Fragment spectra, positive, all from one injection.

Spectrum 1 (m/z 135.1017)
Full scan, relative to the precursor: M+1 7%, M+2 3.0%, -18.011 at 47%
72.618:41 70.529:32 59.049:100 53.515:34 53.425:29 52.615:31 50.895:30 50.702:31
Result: Ion formula C6H15O3+; adduct and structure open. A better scan would help confirm this. Some main peaks are unassigned, so the spectrum may be mixed. RT 1121 s. CE 35.

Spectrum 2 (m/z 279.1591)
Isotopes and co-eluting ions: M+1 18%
219.058:9 201.046:4 149.024:100[C8H5O3+] 121.029:6[C7H5O2+] 103.076:17[C5H11O2+] 85.101:6[C6H13+] 71.086:8[C5H11+] 59.050:28[C3H7O+] 57.070:18[C4H9+]
Result: Ion C16H23O4+, likely [M+H]+ of C16H22O4; structure open. Class: Benzene and substituted derivatives. Confidence 0.79. RT 1122 s. CE 35.
Possible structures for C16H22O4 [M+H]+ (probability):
- Dibutyl phthalate, CCCCOC(=O)c1ccccc1C(=O)OCCCC: 28%
- Octyl hydrogen phthalate, CCCCCCCCOC(=O)c1ccccc1C(=O)O: 10%
- Diisobutyl phthalate, CC(C)COC(=O)c1ccccc1C(=O)OCC(C)C: 7%
- something else: 55%

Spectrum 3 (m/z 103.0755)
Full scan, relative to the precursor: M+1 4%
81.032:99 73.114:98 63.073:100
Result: Tentative composition C5H11O2+. A better scan would help confirm this. Some main peaks are unassigned, so the spectrum may be mixed. RT 1122 s. CE 35.

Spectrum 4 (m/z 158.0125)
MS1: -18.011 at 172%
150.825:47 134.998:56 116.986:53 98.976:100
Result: Reads as inorganic or metal-containing ion. Confidence 0.65. RT 1124 s. CE 35.

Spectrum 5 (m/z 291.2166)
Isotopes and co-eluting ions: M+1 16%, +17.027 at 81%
225.882:39 207.808:45 176.877:41 59.049:100[C3H7O+] 57.034:60[C3H5O+]
Result: Tentative composition C15H31O5+. Confidence 0.90. RT 1124 s. CE 35.

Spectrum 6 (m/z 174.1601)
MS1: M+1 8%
174.161:22[C8H20N3O+ precursor] 157.134:9[C8H17N2O+ loss of NH3] 156.150:8[C8H18N3+ loss of H2O] 100.076:100[C5H10NO+ loss of C3H10N2] 72.045:8[C3H6NO+] 58.065:11[C3H8N+]
Result: [M+H]+ of C8H19N3O; best candidate, uncertain: N-[3-(3-aminopropylamino)propyl]acetamide, CC(=O)NCCCNCCCN. Confidence 0.52. RT 1125 s. CE 35.
Possible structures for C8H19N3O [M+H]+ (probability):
- N-[3-(3-aminopropylamino)propyl]acetamide, CC(=O)NCCCNCCCN: 52%
- something else: 48%

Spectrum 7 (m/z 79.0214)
79.022:79[C2H7OS+ precursor] 74.202:18 67.999:18 67.478:24 63.998:100 61.011:31[C2H5S+ loss of H2O] 57.132:18 54.015:18
Result: Tentatively Dimethyl sulfoxide, C[S+](C)[O-] or a related isomer (C2H6OS, [M+H]+). Confidence 0.65. RT 1126 s. CE 35.
Possible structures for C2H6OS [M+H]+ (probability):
- Dimethyl sulfoxide, C[S+](C)[O-]: 34%
- 2-Mercaptoethanol, OCCS: 20%
- 1-sulfanylethanol, CC(O)S: 3%
- something else: 43%

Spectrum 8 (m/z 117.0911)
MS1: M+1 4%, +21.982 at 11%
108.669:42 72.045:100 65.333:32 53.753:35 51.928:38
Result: Ion formula C6H13O2+; adduct and structure open. A better scan would help confirm this. Some main peaks are unassigned, so the spectrum may be mixed. RT 1128 s. CE 35.

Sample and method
Organism: Vibrio cholerae
Mass spectrometer: Thermo Fusion Orbitrap
Study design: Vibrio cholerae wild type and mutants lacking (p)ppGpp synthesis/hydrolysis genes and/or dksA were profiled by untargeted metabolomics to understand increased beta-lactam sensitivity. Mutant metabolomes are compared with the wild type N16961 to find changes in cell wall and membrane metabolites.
Method: hilic pos
Material: bacterial cells
Strain: N16961 background
Run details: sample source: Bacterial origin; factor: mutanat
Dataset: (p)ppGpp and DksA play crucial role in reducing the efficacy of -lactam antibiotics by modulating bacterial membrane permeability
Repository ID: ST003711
